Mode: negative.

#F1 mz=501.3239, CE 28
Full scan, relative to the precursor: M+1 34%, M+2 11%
m/z 501.324   100 (C30H45O6- precursor); 455.265   1; 410.315   1; 409.312   5 (C28H41O2-); 379.303   1; 300.953   1; 279.913   1; 272.959   1; 214.142   2; 158.978   3; 139.972   1; 139.077   1 (C8H11O2-); 127.041   1 (C6H7O3-); 113.061   2 (C6H9O2-); 112.986   6; 109.066   1 (C7H9O-); 100.934   1; 99.045   3 (C5H7O2-); 97.066   3 (C6H9O-); 95.050   1 (C6H7O-); 87.045   1 (C4H7O2-); 87.009   3 (C3H3O3-); 85.030   1 (C4H5O2-); 73.029   1 (C3H5O2-); 71.013   1; 68.995   2; 61.988   9; 59.014   4 (C2H3O2-); 57.035   4 (C3H5O-).
ID: Best ion formula, uncertain: C30H45O6-. A better scan would help confirm this. Confidence 0.88. Retention time: 2.0 min.

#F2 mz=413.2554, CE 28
m/z 413.254   100 (C22H37O7- precursor); 376.953   5; 300.979   10; 285.206   5; 255.197   8 (C15H27O3-); 243.159   21; 213.149   30 (C12H21O3-); 213.111   26; 199.097   7 (C10H15O4-); 155.109   6 (C9H15O2-); 139.076   8 (C8H11O2-); 129.056   7 (C6H9O3-); 127.076   8 (C7H11O2-); 127.040   6 (C6H7O3-); 113.061   8 (C6H9O2-); 112.986   18; 111.082   6 (C7H11O-); 111.046   7 (C6H7O2-); 109.066   5 (C7H9O-); 99.045   15 (C5H7O2-); 97.066   13 (C6H9O-); 95.050   5 (C6H7O-); 87.045   7 (C4H7O2-); 87.009   23 (C3H3O3-); 85.029   11 (C4H5O2-); 83.050   8 (C5H7O-); 73.029   12 (C3H5O2-); 71.013   6; 68.995   5; 61.988   27; 59.014   51 (C2H3O2-); 57.035   17 (C3H5O-).
ID: Best ion formula, uncertain: C22H37O7-. Another ion of the same compound would help confirm this. Confidence 0.75. The spectrum may be mixed. Retention time: 2.0 min.

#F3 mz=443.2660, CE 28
m/z 397.267   47; 385.260   12 (C21H37O6-); 348.011   10; 311.223   15 (C18H31O4-); 293.214   12 (C18H29O3-); 271.192   19 (C15H27O4-); 269.178   10; 255.195   15; 225.186   34 (C14H25O2-); 217.269   16; 213.149   56 (C12H21O3-); 173.046   12 (C7H9O5-); 153.093   17 (C9H13O2-); 143.072   11 (C7H11O3-); 125.061   11 (C7H9O2-); 113.061   52 (C6H9O2-); 112.986   76; 111.046   18 (C6H7O2-); 109.067   19 (C7H9O-); 99.045   34 (C5H7O2-); 97.066   49 (C6H9O-); 97.030   11 (C5H5O2-); 96.960   17; 95.051   20 (C6H7O-); 89.025   17 (C3H5O3-); 87.045   20 (C4H7O2-); 87.009   41 (C3H3O3-); 85.066   14 (C5H9O-); 85.030   23 (C4H5O2-); 83.050   11 (C5H7O-); 73.029   27 (C3H5O2-); 71.013   14 (C3H3O2-); 68.995   20; 61.988   79; 59.014   89 (C2H3O2-); 57.035   100 (C3H5O-).
ID: Best ion formula, uncertain: C23H39O8-. Another ion of the same compound would help confirm this. Confidence 0.66. The spectrum may be mixed. Retention time: 2.0 min.

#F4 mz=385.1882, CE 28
m/z 385.185   39 (C19H29O8- precursor); 367.247   17; 339.181   27 (C18H27O6-); 327.217   37; 239.129   31 (C13H19O4-); 231.164   19; 213.150   31 (C12H21O3-); 171.103   20 (C9H15O3-); 153.093   29 (C9H13O2-); 151.027   35; 139.077   19 (C8H11O2-); 129.056   22 (C6H9O3-); 125.061   19 (C7H9O2-); 113.061   63 (C6H9O2-); 112.986   52; 101.061   20 (C5H9O2-); 99.046   72 (C5H7O2-); 97.066   41 (C6H9O-); 95.050   21 (C6H7O-); 89.024   18 (C3H5O3-); 87.009   47 (C3H3O3-); 85.030   36 (C4H5O2-); 83.050   22 (C5H7O-); 81.034   38 (C5H5O-); 74.093   12; 73.029   55 (C3H5O2-); 71.049   24 (C4H7O-); 71.013   22 (C3H3O2-); 68.995   15; 61.988   56; 59.014   100 (C2H3O2-); 57.035   77 (C3H5O-); 53.017   14.
ID: Best ion formula, uncertain: C19H29O8-. Another ion of the same compound would help confirm this. Confidence 0.54. The spectrum may be mixed. Retention time: 2.0 min.

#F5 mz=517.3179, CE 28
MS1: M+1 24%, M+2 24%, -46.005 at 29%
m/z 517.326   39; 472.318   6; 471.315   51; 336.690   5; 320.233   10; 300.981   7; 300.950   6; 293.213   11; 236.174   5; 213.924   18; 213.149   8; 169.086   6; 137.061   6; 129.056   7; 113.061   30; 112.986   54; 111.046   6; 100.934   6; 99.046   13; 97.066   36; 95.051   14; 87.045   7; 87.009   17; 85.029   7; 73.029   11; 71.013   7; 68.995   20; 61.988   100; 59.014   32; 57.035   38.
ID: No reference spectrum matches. No formula scored well. Fragments with one fitting formula: 129.056 C6H9O3-, 113.061 C6H9O2-, 111.046 C6H7O2-, 99.046 C5H7O2-, 97.066 C6H9O-, 95.051 C6H7O-, 87.045 C4H7O2-, 87.009 C3H3O3-, 85.029 C4H5O2-, 59.014 C2H3O2-, 57.035 C3H5O-. Retention time: 2.0 min.

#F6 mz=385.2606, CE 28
m/z 385.260   100 (C21H37O6- precursor); 367.250   8 (C21H35O5-); 339.182   5; 327.217   19 (C18H31O5-); 325.240   5 (C19H33O4-); 300.974   5; 297.208   5 (C17H29O4-); 281.212   5 (C17H29O3-); 271.190   6; 269.176   26 (C15H25O4-); 253.181   11 (C15H25O3-); 213.150   86 (C12H21O3-); 165.056   7 (C9H9O3-); 155.107   5 (C9H15O2-); 151.026   5; 143.071   5 (C7H11O3-); 129.056   7 (C6H9O3-); 125.061   10 (C7H9O2-); 123.045   5 (C7H7O2-); 113.061   26 (C6H9O2-); 113.025   7 (C5H5O3-); 112.986   8; 111.046   5 (C6H7O2-); 99.045   11 (C5H7O2-); 97.066   9 (C6H9O-); 95.050   8 (C6H7O-); 87.009   13 (C3H3O3-); 85.029   21 (C4H5O2-); 83.050   6 (C5H7O-); 75.008   17 (C2H3O3-); 73.029   11 (C3H5O2-); 71.049   6 (C4H7O-); 71.013   6 (C3H3O2-); 61.988   5; 59.014   23 (C2H3O2-); 57.035   35 (C3H5O-).
ID: C21H37O6-; most likely C21H38O6 as [M-H]-. No structure assigned. Confidence 0.70. The spectrum may be mixed. Retention time: 2.0 min.
Ranked candidates for C21H38O6 [M-H]-: 18% 6-deoxyerythronolide B, CCC1OC(=O)C(C)C(O)C(C)C(O)C(C)CC(C)C(=O)C(C)C(O)C1C; 4% CCCC1OC(=O)C(C)C(O)C(C)C(O)C(C)CCC(=O)C(C)C(O)C1C; 78% not listed

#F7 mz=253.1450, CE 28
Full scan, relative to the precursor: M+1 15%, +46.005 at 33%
m/z 253.145   12 (C14H21O4- precursor); 209.155   100 (C13H21O2-).
ID: Likely C=C1C(=O)OC(CCCCCCCC)C1C(=O)O (C14H22O4, [M-H]-). Confidence 0.81. Retention time: 2.0 min.
Ranked candidates for C14H22O4 [M-H]-: 81% C=C1C(=O)OC(CCCCCCCC)C1C(=O)O; 19% not listed

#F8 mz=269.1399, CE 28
m/z 269.140   100 (C14H21O5- precursor); 251.165   47; 251.134   10; 227.165   50; 225.186   61; 225.150   65 (C13H21O3-); 225.113   9 (C12H17O4-); 212.061   16; 211.054   10; 207.175   17; 207.139   55 (C13H19O2-); 199.175   10; 197.155   20 (C12H21O2-); 183.066   16 (C9H11O4-); 181.160   44 (C12H21O-); 168.079   50 (C9H12O3-•); 163.150   12 (C12H19-); 155.071   74 (C8H11O3-); 154.064   34 (C8H10O3-•); 153.129   25 (C10H17O-); 139.077   28 (C8H11O2-); 131.072   30 (C6H11O3-); 115.077   71 (C6H11O2-); 111.082   11 (C7H11O-); 101.061   11 (C5H9O2-); 99.046   11 (C5H7O2-); 97.066   12 (C6H9O-); 88.946   8; 87.009   15 (C3H3O3-); 81.034   21 (C5H5O-); 74.080   9; 73.029   17 (C3H5O2-); 71.049   13 (C4H7O-); 59.014   20 (C2H3O2-); 57.035   78 (C3H5O-).
ID: Best ion formula, uncertain: C14H21O5-. A better scan would help confirm this. Confidence 0.82. The spectrum may be mixed. Retention time: 2.0 min.

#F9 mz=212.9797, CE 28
m/z 177.903   7; 169.124   9; 169.087   5; 168.990   100 (C3F7-); 151.113   9; 139.113   7; 115.077   26.
ID: [M-H]- of C4HF7O2; probably PFBA, O=C(O)C(F)(F)C(F)(F)C(F)(F)F or a near isomer. Likely class: Alkyl halides. Confidence 0.82. The spectrum may be mixed. Retention time: 2.0 min.
Ranked candidates for C4HF7O2 [M-H]-: 47% PFBA, O=C(O)C(F)(F)C(F)(F)C(F)(F)F; 53% not listed

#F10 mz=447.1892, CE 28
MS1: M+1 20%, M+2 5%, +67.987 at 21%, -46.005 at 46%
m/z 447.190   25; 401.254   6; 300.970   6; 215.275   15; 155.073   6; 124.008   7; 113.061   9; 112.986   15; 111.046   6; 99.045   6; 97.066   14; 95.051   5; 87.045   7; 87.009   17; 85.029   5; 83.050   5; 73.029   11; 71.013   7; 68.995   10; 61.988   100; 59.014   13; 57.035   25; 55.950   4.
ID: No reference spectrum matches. No formula scored well. Fragments with one fitting formula: 113.061 C6H9O2-, 99.045 C5H7O2-, 97.066 C6H9O-, 95.051 C6H7O-, 87.045 C4H7O2-, 87.009 C3H3O3-, 83.050 C5H7O-, 71.013 C3H3O2-, 59.014 C2H3O2-, 57.035 C3H5O-. Retention time: 2.0 min.

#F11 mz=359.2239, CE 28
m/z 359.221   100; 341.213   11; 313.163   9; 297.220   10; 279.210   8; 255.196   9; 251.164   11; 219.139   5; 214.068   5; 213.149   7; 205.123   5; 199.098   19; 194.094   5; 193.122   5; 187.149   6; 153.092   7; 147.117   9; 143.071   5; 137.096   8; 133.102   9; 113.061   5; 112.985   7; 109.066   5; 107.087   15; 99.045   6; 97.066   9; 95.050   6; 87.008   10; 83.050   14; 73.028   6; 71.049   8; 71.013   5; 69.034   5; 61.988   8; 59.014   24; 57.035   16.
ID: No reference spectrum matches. No formula scored well. Mass differences fit H2O to 341.213. Fragments with one fitting formula: 133.102 C10H13-, 109.066 C7H9O-, 107.087 C8H11-, 99.045 C5H7O2-, 97.066 C6H9O-, 95.050 C6H7O-, 87.008 C3H3O3-, 83.050 C5H7O-, 59.014 C2H3O2-, 57.035 C3H5O-. The spectrum may be mixed. Retention time: 2.0 min.

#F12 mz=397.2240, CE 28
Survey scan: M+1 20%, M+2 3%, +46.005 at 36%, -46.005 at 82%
m/z 379.251   53; 361.239   19; 353.269   45; 351.257   13; 351.217   16 (C20H31O5-); 351.172   18; 339.217   11 (C19H31O5-); 335.262   48; 311.223   28 (C18H31O4-); 309.243   12; 307.176   22 (C14H27O7-); 300.973   20; 291.267   13; 255.197   19 (C15H27O3-); 227.165   14 (C13H23O3-); 225.187   16 (C14H25O2-); 214.150   17; 214.127   17; 129.056   16 (C6H9O3-); 127.076   17 (C7H11O2-); 127.040   25 (C6H7O3-); 125.062   12 (C7H9O2-); 113.061   27 (C6H9O2-); 112.986   30; 111.082   13 (C7H11O-); 111.045   18 (C6H7O2-); 99.045   21 (C5H7O2-); 97.066   24 (C6H9O-); 87.009   100 (C3H3O3-); 85.029   20 (C4H5O2-); 83.050   18 (C5H7O-); 73.029   46 (C3H5O2-); 71.013   18 (C3H3O2-); 61.988   39; 59.014   62 (C2H3O2-); 57.035   62 (C3H5O-).
ID: Best ion formula, uncertain: C21H33O7-. Confidence 0.76. Retention time: 2.0 min.

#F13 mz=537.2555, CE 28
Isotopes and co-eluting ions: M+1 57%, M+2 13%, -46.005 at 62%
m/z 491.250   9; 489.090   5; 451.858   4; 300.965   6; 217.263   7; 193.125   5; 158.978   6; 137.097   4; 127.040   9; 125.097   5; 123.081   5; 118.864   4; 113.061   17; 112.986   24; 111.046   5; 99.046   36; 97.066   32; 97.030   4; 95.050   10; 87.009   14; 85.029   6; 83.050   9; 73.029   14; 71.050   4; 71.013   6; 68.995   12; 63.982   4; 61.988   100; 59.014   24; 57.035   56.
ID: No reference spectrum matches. No formula scored well. Fragments with one fitting formula: 127.040 C6H7O3-, 113.061 C6H9O2-, 111.046 C6H7O2-, 99.046 C5H7O2-, 97.066 C6H9O-, 95.050 C6H7O-, 87.009 C3H3O3-, 85.029 C4H5O2-, 71.013 C3H3O2-, 59.014 C2H3O2-, 57.035 C3H5O-. Retention time: 2.0 min.

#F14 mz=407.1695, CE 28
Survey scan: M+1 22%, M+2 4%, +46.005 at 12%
m/z 304.081   4; 300.975   6; 112.986   100 (C2F3O2-); 68.995   34 (CF3-); 61.988   8; 57.035   5 (C3H5O-).
ID: Tentatively CC(C)(C)C1=CC(O)(CCC(=O)O)C=C(C(C)(C)C)C1=O (C17H26O4, [M+CF3COO]-). Another ion of the same compound would help confirm this. Confidence 0.63. Retention time: 2.0 min.

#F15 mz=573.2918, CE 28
m/z 534.458   5; 527.286   6 (C27H43O10-); 513.309   6; 246.181   5; 211.134   6 (C12H19O3-); 185.082   5 (C9H13O4-); 158.977   5; 153.093   9 (C9H13O2-); 143.071   10 (C7H11O3-); 139.076   6 (C8H11O2-); 137.062   7 (C8H9O2-); 129.056   8 (C6H9O3-); 127.076   6 (C7H11O2-); 127.040   8 (C6H7O3-); 113.061   25 (C6H9O2-); 112.986   50; 111.081   7 (C7H11O-); 111.045   5 (C6H7O2-); 101.025   6 (C4H5O3-); 100.934   10; 99.045   21 (C5H7O2-); 97.066   34 (C6H9O-); 95.050   8 (C6H7O-); 87.009   28 (C3H3O3-); 85.029   9 (C4H5O2-); 83.050   7 (C5H7O-); 73.029   15 (C3H5O2-); 71.013   8; 68.995   24; 61.988   100; 59.014   35 (C2H3O2-); 57.035   31 (C3H5O-).
ID: Best ion formula, uncertain: C28H45O12-. Another ion of the same compound would help confirm this. Confidence 0.68. The spectrum may be mixed. Retention time: 2.0 min.

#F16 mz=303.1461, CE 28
m/z 300.964   45; 257.139   100 (C13H21O5-); 257.107   27; 239.129   39 (C13H19O4-); 239.091   17; 212.824   65; 187.157   15; 158.979   18; 153.962   15; 137.062   18 (C8H9O2-); 120.906   14; 113.061   36 (C6H9O2-); 113.025   34 (C5H5O3-); 107.918   15; 101.024   19 (C4H5O3-); 99.045   23 (C5H7O2-); 97.066   15 (C6H9O-); 87.009   32 (C3H3O3-); 83.962   14; 73.029   16 (C3H5O2-); 71.013   30 (C3H3O2-); 60.985   14; 59.014   56 (C2H3O2-); 57.035   48 (C3H5O-).
ID: Best ion formula, uncertain: C14H23O7-. Confidence 0.51. The spectrum may be mixed. Retention time: 2.0 min.

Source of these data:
Organism or sample type: Mus musculus
Mass spectrometer: Thermo Q Exactive HF hybrid Orbitrap
Preparation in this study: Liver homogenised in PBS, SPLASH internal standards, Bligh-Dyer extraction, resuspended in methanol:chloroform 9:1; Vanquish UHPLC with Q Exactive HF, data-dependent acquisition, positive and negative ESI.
Material: liver
Medium: standard chow diet
Data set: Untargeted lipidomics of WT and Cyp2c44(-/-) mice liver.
